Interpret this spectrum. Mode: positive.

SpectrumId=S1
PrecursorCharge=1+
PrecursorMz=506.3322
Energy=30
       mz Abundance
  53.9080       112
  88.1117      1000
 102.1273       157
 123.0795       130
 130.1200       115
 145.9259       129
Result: Fragments with one fitting formula: 102.1273 C6H16N+, 88.1117 C5H14N+. Observed at 1094 s.

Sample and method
Source: Caenorhabditis elegans
Instrument: Thermo Orbitrap ID-X Tribrid
Study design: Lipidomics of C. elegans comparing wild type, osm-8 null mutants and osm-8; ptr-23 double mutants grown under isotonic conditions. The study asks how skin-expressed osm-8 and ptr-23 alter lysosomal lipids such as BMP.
Genotype: wild type
Medium: NGM plates with OP50, 51 mM NaCl
Method: positive mode lipidomics, C18
Time: day 1 adult
Material: whole worms (day 1 adults)
Title: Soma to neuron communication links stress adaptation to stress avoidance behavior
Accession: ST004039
